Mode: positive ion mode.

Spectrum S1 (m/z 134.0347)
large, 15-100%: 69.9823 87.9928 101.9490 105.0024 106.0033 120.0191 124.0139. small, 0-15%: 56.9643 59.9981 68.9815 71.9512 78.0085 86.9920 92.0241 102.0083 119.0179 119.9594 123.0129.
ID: Mass differences fit C2H4 to 106.0033, C2H6O to 87.9928. Elutes at 17.5 min.

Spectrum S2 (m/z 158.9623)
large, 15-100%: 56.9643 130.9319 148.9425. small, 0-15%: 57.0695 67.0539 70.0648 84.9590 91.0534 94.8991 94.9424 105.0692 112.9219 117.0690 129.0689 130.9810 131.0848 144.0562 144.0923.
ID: Unknown. Elutes at 17.5 min.

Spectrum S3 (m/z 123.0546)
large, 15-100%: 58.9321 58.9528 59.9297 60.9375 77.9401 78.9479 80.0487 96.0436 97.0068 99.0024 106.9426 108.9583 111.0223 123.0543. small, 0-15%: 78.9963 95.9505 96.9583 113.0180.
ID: Best ion formula, uncertain: C6H7N2O+. The call may need more than this one scan. Some main peaks are unassigned, so the spectrum may be mixed. Elutes at 17.5 min.

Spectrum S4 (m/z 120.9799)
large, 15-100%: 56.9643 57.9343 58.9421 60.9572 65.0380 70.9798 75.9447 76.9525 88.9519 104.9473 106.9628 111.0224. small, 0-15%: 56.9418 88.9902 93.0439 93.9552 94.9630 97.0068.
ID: Reads as inorganic or metal-containing ion. Elutes at 17.5 min.

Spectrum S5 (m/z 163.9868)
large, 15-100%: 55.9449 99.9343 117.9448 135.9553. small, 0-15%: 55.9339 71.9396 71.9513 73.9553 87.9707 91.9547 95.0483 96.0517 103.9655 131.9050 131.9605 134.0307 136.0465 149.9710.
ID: Reads as inorganic or metal-containing ion. Elutes at 17.5 min.

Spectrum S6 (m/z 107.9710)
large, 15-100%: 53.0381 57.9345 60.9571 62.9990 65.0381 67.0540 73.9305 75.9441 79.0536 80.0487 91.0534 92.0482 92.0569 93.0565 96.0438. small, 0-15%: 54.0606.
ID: Mass differences fit CH4O to 75.9441. Elutes at 17.5 min.

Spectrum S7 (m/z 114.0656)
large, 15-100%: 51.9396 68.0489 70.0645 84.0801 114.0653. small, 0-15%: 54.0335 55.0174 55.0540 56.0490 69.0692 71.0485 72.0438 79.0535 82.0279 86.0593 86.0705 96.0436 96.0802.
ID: Likely formula C4H7N3O ([M+H]+, ion C4H8N3O+). Elutes at 17.5 min.

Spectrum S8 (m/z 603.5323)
large, 15-100%: 55.0538 [C4H7+] 57.0694 [C4H9+] 67.0536 [C5H7+] 69.0693 [C5H9+] 71.0849 [C5H11+] 79.0535 [C6H7+] 81.0692 [C6H9+] 83.0848 [C6H11+] 85.1004 [C6H13+] 93.0691 [C7H9+] 95.0847 [C7H11+] 97.1003 [C7H13+] 107.0847 [C8H11+] 109.1003 [C8H13+] 111.1159 [C8H15+] 121.1002 [C9H13+] 123.1159 [C9H15+] 603.5317 [C39H71O4+ precursor].
ID: Likely formula C39H72O5 ([M+H-H2O]+, ion C39H71O4+). Elutes at 17.5 min.

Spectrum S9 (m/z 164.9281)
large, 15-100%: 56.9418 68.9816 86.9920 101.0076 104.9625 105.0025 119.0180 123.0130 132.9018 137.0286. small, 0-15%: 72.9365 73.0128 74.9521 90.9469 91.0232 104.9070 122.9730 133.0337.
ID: Mass differences fit CH4O to 132.9018, C2H4O2 to 104.9070. Elutes at 17.5 min.

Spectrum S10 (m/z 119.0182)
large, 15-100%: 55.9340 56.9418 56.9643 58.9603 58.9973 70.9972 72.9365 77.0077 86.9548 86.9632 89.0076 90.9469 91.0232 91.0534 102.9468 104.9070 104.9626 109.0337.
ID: Reads as inorganic or metal-containing ion. Elutes at 17.5 min.

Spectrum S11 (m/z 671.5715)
large, 15-100%: 303.2281 [C18H32NaO2+] 671.5712 [C45H76NaO2+ precursor]. small, 0-15%: 67.0538 [C5H7+] 71.0849 [C5H11+] 81.0691 [C6H9+] 83.0848 95.0846 [C7H11+] 105.0689 107.0848 109.1001 [C8H13+] 121.1000 [C9H13+] 123.1158 [C9H15+] 135.1157 [C10H15+] 147.1157 [C11H15+] 149.1317 [C11H17+] 161.1312 [C12H17+] 175.1469 [C13H19+] 369.3510.
ID: Tentatively the lipid CE 18:2 (C45H76O2, [M+Na]+). Elutes at 17.5 min.

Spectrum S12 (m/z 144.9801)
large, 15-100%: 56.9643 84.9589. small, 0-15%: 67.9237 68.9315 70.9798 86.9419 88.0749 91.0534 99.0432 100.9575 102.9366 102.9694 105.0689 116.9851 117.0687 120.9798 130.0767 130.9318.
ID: Reads as inorganic or metal-containing ion. Elutes at 17.5 min.

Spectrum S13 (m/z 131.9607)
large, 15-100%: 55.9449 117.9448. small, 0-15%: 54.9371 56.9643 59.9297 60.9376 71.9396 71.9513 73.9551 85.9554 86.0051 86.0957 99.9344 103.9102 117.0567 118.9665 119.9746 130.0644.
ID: Reads as inorganic or metal-containing ion. Elutes at 17.5 min.

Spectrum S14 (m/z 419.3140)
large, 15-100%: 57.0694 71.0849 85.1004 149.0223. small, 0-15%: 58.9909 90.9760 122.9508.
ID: Formula candidates: C26H43O4+ (84% of fragment height). If right, neutral C26H42O4, [M+H]+. If C26H43O4+: assigned ions: 149.0223 C8H5O3+, 85.1004 C6H13+, 71.0849 C5H11+, 57.0694 C4H9+. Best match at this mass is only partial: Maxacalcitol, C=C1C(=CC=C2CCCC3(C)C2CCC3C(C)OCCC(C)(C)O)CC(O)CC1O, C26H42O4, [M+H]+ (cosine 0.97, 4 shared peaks). Elutes at 17.5 min.

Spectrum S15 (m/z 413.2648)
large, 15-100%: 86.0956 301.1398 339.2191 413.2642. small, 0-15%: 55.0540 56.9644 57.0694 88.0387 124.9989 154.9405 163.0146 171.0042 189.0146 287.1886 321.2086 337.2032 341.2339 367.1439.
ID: By mass alone: 88.0387 C3H6NO2+, 86.0956 C5H12N+, 57.0694 C4H9+, 55.0540 C4H7+. Possible markers: 86.0956 (leucine or isoleucine immonium). Elutes at 17.5 min.

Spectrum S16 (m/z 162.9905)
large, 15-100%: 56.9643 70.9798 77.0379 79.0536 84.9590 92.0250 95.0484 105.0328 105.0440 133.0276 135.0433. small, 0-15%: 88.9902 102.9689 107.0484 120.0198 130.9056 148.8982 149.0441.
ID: Likely calcium adduct ion: CaC3H7O5+. Elutes at 17.5 min.

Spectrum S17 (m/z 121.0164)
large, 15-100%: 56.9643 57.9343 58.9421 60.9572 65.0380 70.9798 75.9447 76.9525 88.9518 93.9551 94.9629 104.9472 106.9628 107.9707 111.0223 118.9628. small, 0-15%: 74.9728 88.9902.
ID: Reads as inorganic or metal-containing ion. Elutes at 17.5 min.

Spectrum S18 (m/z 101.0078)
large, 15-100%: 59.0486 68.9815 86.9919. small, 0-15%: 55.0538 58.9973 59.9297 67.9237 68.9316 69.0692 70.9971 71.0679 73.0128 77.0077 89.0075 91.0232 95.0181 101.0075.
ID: Likely magnesium adduct ion: MgC2H5O3+. Elutes at 17.5 min.

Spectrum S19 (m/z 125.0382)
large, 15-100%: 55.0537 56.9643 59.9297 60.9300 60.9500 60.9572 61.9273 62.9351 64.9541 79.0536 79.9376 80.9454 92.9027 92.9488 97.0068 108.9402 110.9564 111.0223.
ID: Likely aluminium adduct ion: AlC2H10O4+. A better scan would help confirm this. Elutes at 17.5 min.

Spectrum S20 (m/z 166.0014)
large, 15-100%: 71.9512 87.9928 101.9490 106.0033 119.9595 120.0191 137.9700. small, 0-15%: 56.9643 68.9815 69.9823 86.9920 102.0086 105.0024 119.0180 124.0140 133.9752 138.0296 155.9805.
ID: Mass differences fit C2H4 to 137.9700, C2H6O to 119.9595. Elutes at 17.5 min.

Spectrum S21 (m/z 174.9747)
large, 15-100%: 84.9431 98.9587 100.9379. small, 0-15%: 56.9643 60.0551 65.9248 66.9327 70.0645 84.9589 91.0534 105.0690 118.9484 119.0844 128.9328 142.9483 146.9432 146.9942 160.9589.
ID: Reads as inorganic or metal-containing ion. Elutes at 17.5 min.

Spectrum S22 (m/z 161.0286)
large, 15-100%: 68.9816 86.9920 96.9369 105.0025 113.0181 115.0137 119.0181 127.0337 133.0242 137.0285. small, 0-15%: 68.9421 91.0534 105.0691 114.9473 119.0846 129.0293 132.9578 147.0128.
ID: Mass differences fit C2H2O to 119.0181. Elutes at 17.5 min.

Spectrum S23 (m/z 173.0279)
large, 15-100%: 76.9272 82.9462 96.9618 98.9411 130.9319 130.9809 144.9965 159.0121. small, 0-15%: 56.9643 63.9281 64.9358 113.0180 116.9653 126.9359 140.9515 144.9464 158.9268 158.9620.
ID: Reads as inorganic or metal-containing ion. Elutes at 17.5 min.

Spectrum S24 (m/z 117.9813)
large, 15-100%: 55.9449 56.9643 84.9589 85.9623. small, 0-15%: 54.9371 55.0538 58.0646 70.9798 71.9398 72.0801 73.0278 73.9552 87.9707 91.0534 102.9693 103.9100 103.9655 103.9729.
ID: Reads as inorganic or metal-containing ion. Elutes at 17.5 min.

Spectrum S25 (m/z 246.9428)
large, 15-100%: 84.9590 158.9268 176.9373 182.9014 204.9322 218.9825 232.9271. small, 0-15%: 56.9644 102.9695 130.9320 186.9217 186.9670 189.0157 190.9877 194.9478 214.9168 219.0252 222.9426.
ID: Reads as inorganic or metal-containing ion. Elutes at 17.6 min.

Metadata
Mass spectrometer: Orbitrap Fusion Lumos
Method: C18 HSS T3, positive mode
Run type: blank
Study: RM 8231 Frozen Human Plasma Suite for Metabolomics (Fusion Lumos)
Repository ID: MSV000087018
